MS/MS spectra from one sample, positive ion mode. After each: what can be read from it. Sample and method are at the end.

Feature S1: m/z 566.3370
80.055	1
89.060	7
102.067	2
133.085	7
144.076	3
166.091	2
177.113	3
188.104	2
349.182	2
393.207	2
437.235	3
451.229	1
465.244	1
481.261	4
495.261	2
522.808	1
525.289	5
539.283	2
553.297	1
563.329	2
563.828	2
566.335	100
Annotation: Fragments with one fitting formula: 144.076 C5H10N3O2+, 89.060 C4H9O2+. Often a marker: 89.060 (polyethylene glycol unit); isomers are possible. tR 373 s.

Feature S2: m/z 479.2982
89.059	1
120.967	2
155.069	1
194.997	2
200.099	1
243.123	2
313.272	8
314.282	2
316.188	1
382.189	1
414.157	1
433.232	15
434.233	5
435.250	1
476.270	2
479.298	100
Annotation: Ion formula C25H44NaO7+; adduct and structure open. Another ion of the same compound would help confirm this. tR 384 s.

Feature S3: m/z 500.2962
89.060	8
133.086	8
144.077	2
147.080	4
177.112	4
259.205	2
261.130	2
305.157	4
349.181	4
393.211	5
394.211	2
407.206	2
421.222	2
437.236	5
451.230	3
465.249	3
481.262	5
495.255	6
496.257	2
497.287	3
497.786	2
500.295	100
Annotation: Fragments with one fitting formula: 133.086 C6H13O3+, 89.060 C4H9O2+. Often a marker: 133.086 (polyethylene glycol unit), 89.060 (polyethylene glycol unit); isomers are possible. tR 370 s.

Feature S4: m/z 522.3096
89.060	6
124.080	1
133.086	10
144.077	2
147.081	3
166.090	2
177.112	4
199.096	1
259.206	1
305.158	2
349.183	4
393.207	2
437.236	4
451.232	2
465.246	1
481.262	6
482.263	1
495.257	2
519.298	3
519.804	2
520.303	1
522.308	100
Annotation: Fragments with one fitting formula: 133.086 C6H13O3+, 89.060 C4H9O2+. Often a marker: 133.086 (polyethylene glycol unit), 89.060 (polyethylene glycol unit); isomers are possible. tR 371 s.

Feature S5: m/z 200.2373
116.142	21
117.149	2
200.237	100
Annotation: Ion formula C13H30N+; adduct and structure open. This scan alone may not settle the call. Estimated probability 0.98. tR 275 s.
Peaks:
200.237: C13H30N+ precursor
116.142: C7H18N+ (C6H12 lost)

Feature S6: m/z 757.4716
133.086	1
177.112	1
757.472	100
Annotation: Likely formula C38H70O13 ([M+Na]+, ion C38H70NaO13+). Another ion of the same compound would help confirm this. Estimated probability 0.85. tR 369 s.
Peaks:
757.472: C38H70NaO13+ precursor
177.112: C8H17O4+
133.086: C6H13O3+

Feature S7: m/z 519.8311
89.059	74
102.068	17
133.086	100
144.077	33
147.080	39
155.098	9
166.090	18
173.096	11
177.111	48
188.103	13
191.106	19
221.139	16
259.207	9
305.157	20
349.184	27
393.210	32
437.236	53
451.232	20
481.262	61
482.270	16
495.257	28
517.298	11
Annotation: Fragments with one fitting formula: 133.086 C6H13O3+, 89.059 C4H9O2+. Often a marker: 133.086 (polyethylene glycol unit), 89.059 (polyethylene glycol unit); isomers are possible. tR 371 s.

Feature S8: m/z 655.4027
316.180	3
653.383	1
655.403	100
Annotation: Likely formula C33H60O11 ([M+Na]+, ion C33H60NaO11+). Another ion of the same compound would help confirm this. Estimated probability 0.89. tR 385 s.

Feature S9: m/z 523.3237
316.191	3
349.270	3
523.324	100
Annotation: Likely formula C27H48O8 ([M+Na]+, ion C27H48NaO8+). Class: Benzene and substituted derivatives. Another ion of the same compound would help confirm this. Estimated probability 0.89. tR 387 s.
Peaks:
523.324: C27H48NaO8+ precursor
349.270: C20H38NaO3+ (C7H10O5 lost)

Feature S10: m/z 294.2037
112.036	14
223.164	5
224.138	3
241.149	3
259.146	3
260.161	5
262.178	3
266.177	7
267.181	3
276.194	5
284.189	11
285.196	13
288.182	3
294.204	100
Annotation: [M+Na]+ of C15H29NO3; probably N-Dodecanoyl-N-methylglycine, CCCCCCCCCCCC(=O)N(C)CC(=O)O or a near isomer. tR 375 s.

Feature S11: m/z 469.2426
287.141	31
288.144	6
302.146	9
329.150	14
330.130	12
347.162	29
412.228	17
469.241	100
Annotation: Tentative composition C22H38NaO9+. Another ion of the same compound would help confirm this. tR 263 s.

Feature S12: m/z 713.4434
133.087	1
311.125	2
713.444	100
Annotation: Likely formula C36H66O12 ([M+Na]+, ion C36H66NaO12+). Another ion of the same compound would help confirm this. Estimated probability 0.78. tR 368 s.

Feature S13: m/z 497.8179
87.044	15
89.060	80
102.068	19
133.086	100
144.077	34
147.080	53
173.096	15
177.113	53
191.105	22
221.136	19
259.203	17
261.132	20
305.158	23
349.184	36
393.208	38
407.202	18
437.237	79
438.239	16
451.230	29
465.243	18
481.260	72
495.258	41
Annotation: Fragments with one fitting formula: 144.077 C5H10N3O2+, 133.086 C6H13O3+, 89.060 C4H9O2+, 87.044 C4H7O2+. Often a marker: 133.086 (polyethylene glycol unit), 89.060 (polyethylene glycol unit); isomers are possible. tR 371 s.

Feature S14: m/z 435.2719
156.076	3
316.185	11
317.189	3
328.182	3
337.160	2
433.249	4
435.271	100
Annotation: Likely formula C23H40O6 ([M+Na]+, ion C23H40NaO6+). Another ion of the same compound would help confirm this. Estimated probability 0.82. tR 384 s.
Peaks:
435.271: C23H40NaO6+ precursor
337.160: C16H26NaO6+ (C7H14 lost)

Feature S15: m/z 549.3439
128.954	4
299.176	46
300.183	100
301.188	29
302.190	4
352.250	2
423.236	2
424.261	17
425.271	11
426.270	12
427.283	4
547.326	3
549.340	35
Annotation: Likely formula C32H44N4O4 ([M+H]+, ion C32H45N4O4+). This scan alone may not settle the call. Estimated probability 0.88. tR 274 s.
Peaks:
549.340: C32H45N4O4+ precursor
425.271: C30H35NO+•
424.261: C27H36O4+•
300.183: C18H24N2O2+•
299.176: C18H23N2O2+

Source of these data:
Species: Homo sapiens
Mass spectrometer: maXis
Preparation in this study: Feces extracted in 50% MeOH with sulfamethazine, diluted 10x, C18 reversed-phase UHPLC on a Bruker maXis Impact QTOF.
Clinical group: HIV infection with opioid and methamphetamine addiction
Extract: 50% methanol
Treatment: with buffer
Material: feces
Method: C18 RP-UHPLC, Bruker maXis Impact
Title: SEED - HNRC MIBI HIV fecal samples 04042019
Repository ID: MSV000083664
